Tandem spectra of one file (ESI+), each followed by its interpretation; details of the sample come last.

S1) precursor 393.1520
203.0838 5 C11H11N2O2+
204.0849 6
216.0883 89
217.0931 18
218.1062 6
226.0722 5
230.1056 14
240.0897 48
241.0957 7
246.0989 10
249.1600 6 C14H21N2O2+
258.0992 11
268.0796 15
300.1095 68 C14H14N5O3+
300.1455 5 C15H18N5O2+
343.1173 6 C15H15N6O4+
377.1404 6
393.1564 100 C16H21N6O6+ (precursor)
[M+H]+ of C16H20N6O6; best candidate, uncertain: COC(=O)NC(C(=O)OC)C(O)Cc1c(C)nc2n(C)c3nc[nH]c3c(=O)n12. Likely class: Carboxylic acids and derivatives. (p = 0.64). Retention time: 2.3 min.
Chance of each structure for C16H20N6O6 [M+H]+: 0.64 COC(=O)NC(C(=O)OC)C(O)Cc1c(C)nc2n(C)c3nc[nH]c3c(=O)n12; 0.03 COC(=O)NC(CC(O)c1c(C)nc2n(C)c3nc[nH]c3c(=O)n12)C(=O)OC (in silico); 0.33 none of these

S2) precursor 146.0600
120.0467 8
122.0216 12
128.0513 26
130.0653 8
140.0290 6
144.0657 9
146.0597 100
Ion formula C9H8NO+; adduct and structure open. Possibly formed in the source. Retention time: 2.2 min.

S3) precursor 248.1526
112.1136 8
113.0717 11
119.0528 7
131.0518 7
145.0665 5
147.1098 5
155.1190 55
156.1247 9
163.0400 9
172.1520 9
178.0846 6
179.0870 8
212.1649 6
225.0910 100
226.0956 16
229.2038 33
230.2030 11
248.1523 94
Tentative composition C11H22NO5+. This scan alone may not settle the call. Much of the strong signal is not assigned to this ion. Retention time: 2.3 min.

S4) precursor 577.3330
138.0577 13
141.1029 13 C7H13N2O+
169.0975 23 C8H13N2O2+
213.1237 77 C10H17N2O3+
214.1377 9
266.1551 40 C18H20NO+
291.0702 9
291.1425 76
298.1730 10 C9H24N5O6+
337.2131 14
351.0110 11
365.2220 36
366.2180 13
370.4562 9
377.9062 9
407.0230 8
452.0959 9
577.3361 100 C28H45N6O7+ (precursor)
C28H45N6O7+; most likely C28H44N6O7 as [M+H]+. No structure assigned. Likely class: Polypeptides. This scan alone may not settle the call. (p = 0.89). Retention time: 2.2 min.
Chance of each structure for C28H44N6O7 [M+H]+: 0.15 CC(N)C(=O)N1CCCC1C(=O)N1CCCC1C(=O)NC(C(=O)N1CCCC1C(=O)N1CCCC1C(=O)O)C(C)C (in silico); 0.85 none of these

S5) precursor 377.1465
117.0542 9 C5H9O3+
169.0821 4 C4H13N2O5+
171.1470 4
172.0836 15
190.1011 7
198.0708 10 C4H12N3O6+
200.0778 12
207.0129 4
211.0997 4 C12H11N4+
216.0771 12 C11H10N3O2+
229.0011 4
243.0886 56
244.0917 5
299.1267 4 C13H19N2O6+
330.7791 4
359.1303 5
366.1749 4
377.1468 100 C17H21N4O6+ (precursor)
Likely Riboflavin, Cc1cc2nc3c(=O)[nH]c(=O)nc-3n(CC(O)C(O)C(O)CO)c2cc1C (C17H20N4O6, [M+H]+). Likely class: Pteridines and derivatives. (p = 0.76). Retention time: 2.3 min.
Chance of each structure for C17H20N4O6 [M+H]+: 0.76 Riboflavin, Cc1cc2nc3c(=O)[nH]c(=O)nc-3n(CC(O)C(O)C(O)CO)c2cc1C; 0.06 Cc1cc2nc3[nH]c(=O)n(CC(O)C(O)C(O)CO)c(=O)c3nc2cc1C; 0.06 Cc1cc2nc(-c3nnco3)c(=O)n(CC(O)C(O)C(O)CO)c2cc1C; 0.04 Cc1cccc2c1nc1c(=O)n(C)c(=O)nc-1n2CC(O)C(O)C(O)CO; 0.08 none of these

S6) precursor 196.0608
83.0139 2
84.9603 1
121.0279 100 C7H5O2+
121.0847 4
122.0311 3
123.0335 2
133.0834 3
144.0613 4
144.9864 2
178.1265 2
180.0544 4
182.0046 2
190.9494 2
196.0586 12
Ion formula C9H10NO4+; adduct and structure open. This scan alone may not settle the call. (p = 0.98). Retention time: 2.3 min.

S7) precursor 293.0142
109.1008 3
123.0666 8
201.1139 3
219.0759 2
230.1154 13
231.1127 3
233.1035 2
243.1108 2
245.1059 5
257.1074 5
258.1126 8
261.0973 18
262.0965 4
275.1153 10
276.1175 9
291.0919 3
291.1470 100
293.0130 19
Tentative composition C9H10N4NaO2S2+. This scan alone may not settle the call. Much of the strong signal is not assigned to this ion. Retention time: 2.2 min.

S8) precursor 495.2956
119.0568 2
136.0750 3
213.0946 3
214.1967 2
225.0915 11 C15H13O2+
229.1516 2
270.1418 3
276.1509 2 C18H18N3+
294.1838 2
369.2083 3 C23H29O4+
371.1899 3
421.2062 5
422.2227 2
466.2682 4 C27H36N3O4+
492.2586 4
493.1723 2
493.2882 4
495.2953 100
C28H39N4O4+; most likely C28H38N4O4 as [M+H]+. No structure assigned. This scan alone may not settle the call. (p = 0.88). Retention time: 2.3 min.

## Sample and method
Source: Homo sapiens
Mass spectrometer: impact
Preparation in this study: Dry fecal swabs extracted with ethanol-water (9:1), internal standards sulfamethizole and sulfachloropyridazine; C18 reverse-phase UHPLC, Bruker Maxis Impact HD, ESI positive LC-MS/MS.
Run details: method: C18 reverse phase, ESI positive, Maxis Impact HD; time: day 2; material: feces; clinical group: healthy; extract: ethanol-water (9:1)
Project: Malawi Legume Study
Repository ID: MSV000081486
